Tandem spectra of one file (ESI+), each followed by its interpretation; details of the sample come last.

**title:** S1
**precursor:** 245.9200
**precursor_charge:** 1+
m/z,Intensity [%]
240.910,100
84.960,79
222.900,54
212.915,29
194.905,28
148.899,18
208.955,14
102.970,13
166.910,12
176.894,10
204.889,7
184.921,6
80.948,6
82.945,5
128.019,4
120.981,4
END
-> Likely inorganic or metal-containing ion. RT 0.3 min.

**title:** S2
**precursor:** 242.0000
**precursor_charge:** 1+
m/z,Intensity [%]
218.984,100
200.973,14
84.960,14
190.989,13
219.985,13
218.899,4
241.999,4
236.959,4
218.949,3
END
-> Likely inorganic or metal-containing ion. RT 0.3 min.

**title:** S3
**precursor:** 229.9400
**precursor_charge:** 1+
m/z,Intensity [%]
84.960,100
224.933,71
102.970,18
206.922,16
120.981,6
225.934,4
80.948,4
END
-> Likely inorganic or metal-containing ion. RT 0.3 min.

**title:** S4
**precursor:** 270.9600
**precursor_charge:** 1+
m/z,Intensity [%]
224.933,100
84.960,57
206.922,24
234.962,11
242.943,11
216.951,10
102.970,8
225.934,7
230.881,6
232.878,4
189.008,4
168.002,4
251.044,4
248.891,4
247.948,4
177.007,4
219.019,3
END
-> Likely inorganic or metal-containing ion. RT 0.3 min.

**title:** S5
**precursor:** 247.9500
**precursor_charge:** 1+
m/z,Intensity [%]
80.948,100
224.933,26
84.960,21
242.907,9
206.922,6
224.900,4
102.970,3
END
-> Likely inorganic or metal-containing ion. RT 0.2 min.

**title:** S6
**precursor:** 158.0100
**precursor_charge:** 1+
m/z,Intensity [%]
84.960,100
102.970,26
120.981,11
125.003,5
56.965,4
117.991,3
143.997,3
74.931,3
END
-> Likely inorganic or metal-containing ion. RT 0.3 min.

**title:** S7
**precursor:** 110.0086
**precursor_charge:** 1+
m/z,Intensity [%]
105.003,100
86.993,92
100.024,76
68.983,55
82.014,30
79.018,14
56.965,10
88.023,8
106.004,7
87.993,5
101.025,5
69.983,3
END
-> Likely magnesium adduct ion: MgC3H4NO2+. RT 0.2 min.

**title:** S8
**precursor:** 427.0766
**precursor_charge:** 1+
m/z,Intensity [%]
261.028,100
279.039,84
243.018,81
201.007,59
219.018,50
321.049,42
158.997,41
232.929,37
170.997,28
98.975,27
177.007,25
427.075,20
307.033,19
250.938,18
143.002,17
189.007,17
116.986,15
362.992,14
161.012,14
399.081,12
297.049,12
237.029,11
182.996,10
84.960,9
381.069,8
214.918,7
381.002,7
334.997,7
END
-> Likely metal adduct ion. RT 0.3 min.

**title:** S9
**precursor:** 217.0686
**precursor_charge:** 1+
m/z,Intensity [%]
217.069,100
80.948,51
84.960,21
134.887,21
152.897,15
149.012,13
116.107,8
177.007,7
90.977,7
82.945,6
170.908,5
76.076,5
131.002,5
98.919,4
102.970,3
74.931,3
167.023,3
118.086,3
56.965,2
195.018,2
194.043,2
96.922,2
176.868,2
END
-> Tentative composition C7H14NaO6+. A better scan would help confirm this. Some main peaks are unassigned, so the spectrum may be mixed. RT 0.3 min.

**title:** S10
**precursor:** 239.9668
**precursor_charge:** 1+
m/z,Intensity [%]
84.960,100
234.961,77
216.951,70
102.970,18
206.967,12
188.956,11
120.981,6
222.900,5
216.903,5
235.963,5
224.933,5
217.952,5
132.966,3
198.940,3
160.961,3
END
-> Likely inorganic or metal-containing ion. RT 0.3 min.

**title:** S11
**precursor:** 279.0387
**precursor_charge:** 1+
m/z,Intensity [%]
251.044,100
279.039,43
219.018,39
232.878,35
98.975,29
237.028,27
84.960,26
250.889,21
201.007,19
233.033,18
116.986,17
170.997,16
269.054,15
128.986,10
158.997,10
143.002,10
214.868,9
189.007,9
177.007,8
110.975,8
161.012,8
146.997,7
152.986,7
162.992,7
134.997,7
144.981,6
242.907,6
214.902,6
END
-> Likely calcium adduct ion: CaC8H15O8+. RT 0.3 min.

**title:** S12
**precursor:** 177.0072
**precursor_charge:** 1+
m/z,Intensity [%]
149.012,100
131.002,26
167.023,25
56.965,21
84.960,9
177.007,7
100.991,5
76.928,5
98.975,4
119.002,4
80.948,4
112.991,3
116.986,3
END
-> Likely calcium adduct ion: CaC4H9O5+. RT 0.3 min.

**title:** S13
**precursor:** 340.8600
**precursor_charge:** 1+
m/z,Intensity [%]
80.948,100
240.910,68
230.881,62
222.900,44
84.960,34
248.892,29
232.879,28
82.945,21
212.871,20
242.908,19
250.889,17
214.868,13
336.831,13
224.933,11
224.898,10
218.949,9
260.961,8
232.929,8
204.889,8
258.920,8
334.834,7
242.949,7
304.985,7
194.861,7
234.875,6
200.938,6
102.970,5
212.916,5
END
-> Likely inorganic or metal-containing ion. RT 0.3 min.

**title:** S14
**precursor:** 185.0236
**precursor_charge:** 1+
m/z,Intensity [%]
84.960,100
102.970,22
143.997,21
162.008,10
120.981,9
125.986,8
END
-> Likely calcium adduct ion: CaC5H9N2O3+. RT 0.3 min.

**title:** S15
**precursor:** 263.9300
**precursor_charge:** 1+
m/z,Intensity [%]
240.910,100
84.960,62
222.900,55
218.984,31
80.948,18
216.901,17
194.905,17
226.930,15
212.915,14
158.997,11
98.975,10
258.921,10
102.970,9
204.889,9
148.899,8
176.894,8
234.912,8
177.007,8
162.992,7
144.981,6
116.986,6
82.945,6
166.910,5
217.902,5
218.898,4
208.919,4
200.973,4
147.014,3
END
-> Likely inorganic or metal-containing ion. RT 0.3 min.

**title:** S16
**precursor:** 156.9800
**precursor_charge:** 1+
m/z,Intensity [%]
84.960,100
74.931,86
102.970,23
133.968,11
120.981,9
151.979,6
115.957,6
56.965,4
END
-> Likely inorganic or metal-containing ion. RT 0.3 min.

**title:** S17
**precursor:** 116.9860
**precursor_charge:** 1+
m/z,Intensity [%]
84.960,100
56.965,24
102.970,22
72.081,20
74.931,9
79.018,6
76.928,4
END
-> Likely inorganic or metal-containing ion. RT 0.3 min.

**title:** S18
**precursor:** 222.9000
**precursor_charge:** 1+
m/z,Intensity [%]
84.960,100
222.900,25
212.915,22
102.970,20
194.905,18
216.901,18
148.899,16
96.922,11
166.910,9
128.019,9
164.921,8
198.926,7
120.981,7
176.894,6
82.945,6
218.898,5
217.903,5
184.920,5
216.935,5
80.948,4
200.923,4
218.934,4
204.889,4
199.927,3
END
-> Likely inorganic or metal-containing ion. RT 0.2 min.

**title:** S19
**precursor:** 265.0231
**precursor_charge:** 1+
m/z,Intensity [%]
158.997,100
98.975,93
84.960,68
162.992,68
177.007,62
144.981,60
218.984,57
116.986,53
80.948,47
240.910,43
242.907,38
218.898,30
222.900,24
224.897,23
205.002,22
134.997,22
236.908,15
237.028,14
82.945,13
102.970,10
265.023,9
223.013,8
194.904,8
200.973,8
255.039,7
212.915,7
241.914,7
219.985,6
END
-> Likely calcium adduct ion: CaC8H12NO5Na+. RT 0.3 min.

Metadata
Source given for the study: environmental samples
Instrument: Q Exactive
Study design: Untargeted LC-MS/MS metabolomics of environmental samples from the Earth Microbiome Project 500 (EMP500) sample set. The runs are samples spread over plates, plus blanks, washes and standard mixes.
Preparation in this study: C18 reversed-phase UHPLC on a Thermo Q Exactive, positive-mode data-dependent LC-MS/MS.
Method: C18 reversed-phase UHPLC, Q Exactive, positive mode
Project: EMP 500 Metabolomics
Accession: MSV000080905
